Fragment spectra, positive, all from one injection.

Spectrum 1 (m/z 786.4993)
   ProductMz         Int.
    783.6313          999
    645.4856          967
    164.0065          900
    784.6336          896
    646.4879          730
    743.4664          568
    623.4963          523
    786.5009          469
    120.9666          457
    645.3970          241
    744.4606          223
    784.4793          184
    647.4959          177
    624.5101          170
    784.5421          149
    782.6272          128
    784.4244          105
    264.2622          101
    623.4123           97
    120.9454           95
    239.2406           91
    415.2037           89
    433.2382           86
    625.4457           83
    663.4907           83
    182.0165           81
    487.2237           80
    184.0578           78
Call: Tentative composition C43H74NNaO8P+. Retention time: 622 s.

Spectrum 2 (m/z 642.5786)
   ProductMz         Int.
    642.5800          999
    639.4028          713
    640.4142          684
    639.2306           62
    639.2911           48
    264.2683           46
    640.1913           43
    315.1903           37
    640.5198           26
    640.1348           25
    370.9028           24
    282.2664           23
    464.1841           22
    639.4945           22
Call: Tentative composition C42H76NO3+. A better scan would help confirm this. Some main peaks are unassigned, so the spectrum may be mixed. Retention time: 631 s.

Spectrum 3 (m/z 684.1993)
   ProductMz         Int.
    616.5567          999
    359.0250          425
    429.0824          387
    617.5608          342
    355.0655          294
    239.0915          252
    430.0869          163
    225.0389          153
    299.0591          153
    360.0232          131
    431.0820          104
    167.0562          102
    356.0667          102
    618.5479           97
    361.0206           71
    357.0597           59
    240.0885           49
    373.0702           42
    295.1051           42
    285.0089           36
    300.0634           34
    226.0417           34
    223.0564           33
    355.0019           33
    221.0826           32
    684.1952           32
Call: Reads as siloxane background ion. A better scan would help confirm this. Retention time: 633 s.

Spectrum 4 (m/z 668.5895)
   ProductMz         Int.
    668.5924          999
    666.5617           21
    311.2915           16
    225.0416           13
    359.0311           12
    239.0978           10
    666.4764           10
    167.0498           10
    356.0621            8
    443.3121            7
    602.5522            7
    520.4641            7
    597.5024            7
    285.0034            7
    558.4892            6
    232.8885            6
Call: The ion is C42H79NNaO3+. This ion alone may not settle the call. Retention time: 634 s.

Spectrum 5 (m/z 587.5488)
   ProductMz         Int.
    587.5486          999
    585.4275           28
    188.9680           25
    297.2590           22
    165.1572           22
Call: Reads as inorganic or metal-containing ion. A better scan would help confirm this. Retention time: 639 s.

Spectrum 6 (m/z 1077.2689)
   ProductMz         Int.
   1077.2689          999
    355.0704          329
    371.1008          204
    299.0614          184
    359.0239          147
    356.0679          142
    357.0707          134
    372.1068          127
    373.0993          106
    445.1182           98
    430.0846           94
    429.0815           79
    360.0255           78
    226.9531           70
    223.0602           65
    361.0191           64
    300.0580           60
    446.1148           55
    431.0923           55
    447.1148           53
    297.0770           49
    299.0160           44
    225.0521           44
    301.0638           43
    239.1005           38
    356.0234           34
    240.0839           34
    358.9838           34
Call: Reads as siloxane background ion. Retention time: 639 s.

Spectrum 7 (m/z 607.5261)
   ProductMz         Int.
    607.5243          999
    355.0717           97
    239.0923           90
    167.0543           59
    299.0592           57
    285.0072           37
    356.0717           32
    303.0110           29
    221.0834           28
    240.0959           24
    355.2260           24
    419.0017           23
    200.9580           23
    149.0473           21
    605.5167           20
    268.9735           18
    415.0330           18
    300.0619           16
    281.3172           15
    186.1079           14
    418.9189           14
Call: Reads as inorganic or metal-containing ion. A better scan would help confirm this. Retention time: 643 s.

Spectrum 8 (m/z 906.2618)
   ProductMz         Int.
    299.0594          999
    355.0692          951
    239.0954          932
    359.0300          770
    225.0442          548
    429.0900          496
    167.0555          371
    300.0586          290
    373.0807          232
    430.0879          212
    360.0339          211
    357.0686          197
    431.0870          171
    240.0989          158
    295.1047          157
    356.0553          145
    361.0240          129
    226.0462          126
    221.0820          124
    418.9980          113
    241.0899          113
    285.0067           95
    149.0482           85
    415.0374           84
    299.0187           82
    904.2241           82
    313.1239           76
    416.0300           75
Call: Reads as siloxane background ion. Retention time: 651 s.

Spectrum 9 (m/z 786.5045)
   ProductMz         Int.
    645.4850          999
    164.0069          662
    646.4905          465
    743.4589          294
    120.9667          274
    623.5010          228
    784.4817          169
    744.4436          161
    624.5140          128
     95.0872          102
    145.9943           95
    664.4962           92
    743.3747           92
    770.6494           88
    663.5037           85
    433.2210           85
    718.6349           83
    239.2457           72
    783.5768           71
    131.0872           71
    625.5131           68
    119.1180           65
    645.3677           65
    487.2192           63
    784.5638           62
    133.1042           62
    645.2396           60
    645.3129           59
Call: Tentative composition C45H73NO8P+. Retention time: 651 s.

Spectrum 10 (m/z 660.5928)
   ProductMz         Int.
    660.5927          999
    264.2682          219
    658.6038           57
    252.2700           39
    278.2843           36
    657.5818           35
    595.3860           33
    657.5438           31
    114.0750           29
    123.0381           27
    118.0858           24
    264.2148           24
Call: C40H79NNaO4+; most likely C40H79NO4 as [M+Na]+. No structure assigned. A better scan would help confirm this. Retention time: 653 s.
Annotated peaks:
  660.5927 precursor
  278.2843 C19H36N+
  264.2682 C18H34N+
  264.2148 C13H30NO4+
  118.0858 C5H12NO2+

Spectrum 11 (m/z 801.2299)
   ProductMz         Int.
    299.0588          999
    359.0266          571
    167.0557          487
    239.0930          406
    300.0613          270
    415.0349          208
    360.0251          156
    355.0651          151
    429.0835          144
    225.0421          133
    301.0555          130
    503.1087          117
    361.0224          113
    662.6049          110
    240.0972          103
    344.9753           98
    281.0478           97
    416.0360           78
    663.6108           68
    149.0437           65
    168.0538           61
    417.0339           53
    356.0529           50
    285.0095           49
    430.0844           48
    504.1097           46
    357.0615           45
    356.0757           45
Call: Reads as siloxane background ion. Retention time: 656 s.

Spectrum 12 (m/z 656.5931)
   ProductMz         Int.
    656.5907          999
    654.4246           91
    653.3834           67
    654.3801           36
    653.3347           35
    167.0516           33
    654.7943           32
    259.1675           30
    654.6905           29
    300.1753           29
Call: The ion is C41H79NNaO3+. This ion alone may not settle the call. Retention time: 657 s.

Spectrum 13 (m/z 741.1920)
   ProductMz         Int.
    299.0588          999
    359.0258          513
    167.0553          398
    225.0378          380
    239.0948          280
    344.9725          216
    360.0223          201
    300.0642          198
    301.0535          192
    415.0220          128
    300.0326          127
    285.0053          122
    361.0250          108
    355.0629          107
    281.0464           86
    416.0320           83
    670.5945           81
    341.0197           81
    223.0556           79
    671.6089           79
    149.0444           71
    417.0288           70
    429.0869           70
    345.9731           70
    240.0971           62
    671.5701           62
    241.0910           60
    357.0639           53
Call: Reads as siloxane background ion. Retention time: 657 s.

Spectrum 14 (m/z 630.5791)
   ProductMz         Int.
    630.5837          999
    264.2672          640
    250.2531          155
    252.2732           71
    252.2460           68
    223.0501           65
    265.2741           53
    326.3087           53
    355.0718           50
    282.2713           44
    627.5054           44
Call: Probably Cer 41:4;O2, C41H75NO3, as [M+H]+. Retention time: 659 s.
Annotated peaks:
  630.5837 precursor
  264.2672 C18H34N+
  250.2531 C17H32N+

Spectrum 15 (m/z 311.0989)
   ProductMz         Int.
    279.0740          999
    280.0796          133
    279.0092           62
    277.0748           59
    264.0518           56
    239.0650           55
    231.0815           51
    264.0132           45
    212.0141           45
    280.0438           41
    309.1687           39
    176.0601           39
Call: Tentatively COC(=O)c1cccnc1Nc1cccc(C(F)(F)F)c1C (C15H13F3N2O2, [M+H]+). Retention time: 671 s.
Annotated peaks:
  279.0740 C14H10F3N2O+ loss of CH4O
  231.0815 C14H12FO2+ loss of CH2F2N2
Ranked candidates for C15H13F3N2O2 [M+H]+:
  0.52 COC(=O)c1cccnc1Nc1cccc(C(F)(F)F)c1C
  0.48 not listed

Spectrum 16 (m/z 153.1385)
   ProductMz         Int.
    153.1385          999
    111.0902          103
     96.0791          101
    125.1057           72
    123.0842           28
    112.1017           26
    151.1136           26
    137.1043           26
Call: The ion is C9H17N2+. A better scan would help confirm this. Retention time: 679 s.

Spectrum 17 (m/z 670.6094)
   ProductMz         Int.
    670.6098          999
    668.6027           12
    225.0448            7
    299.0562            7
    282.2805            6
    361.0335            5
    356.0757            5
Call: The ion is C42H81NNaO3+. This ion alone may not settle the call. Retention time: 682 s.

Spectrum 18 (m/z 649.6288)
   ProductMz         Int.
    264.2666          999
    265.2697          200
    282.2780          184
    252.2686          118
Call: A weak lead: Cer 42:2;O2, C42H81NO3, [M+H]+. The selected precursor is its M+1 isotope peak. Retention time: 690 s.

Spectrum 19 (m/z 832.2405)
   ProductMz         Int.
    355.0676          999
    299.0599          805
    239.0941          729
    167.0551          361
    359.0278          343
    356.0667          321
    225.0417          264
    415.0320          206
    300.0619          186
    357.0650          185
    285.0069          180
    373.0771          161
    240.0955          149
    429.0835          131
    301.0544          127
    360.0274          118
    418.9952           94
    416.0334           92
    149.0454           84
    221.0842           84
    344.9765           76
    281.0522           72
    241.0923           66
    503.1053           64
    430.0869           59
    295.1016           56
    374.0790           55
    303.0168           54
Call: Reads as siloxane background ion. Retention time: 713 s.

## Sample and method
Source given for the study: animalia
MS platform: maXis
Preparation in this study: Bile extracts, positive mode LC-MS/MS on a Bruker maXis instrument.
Method: positive mode LC-MS/MS, maXis
Material: bile
Data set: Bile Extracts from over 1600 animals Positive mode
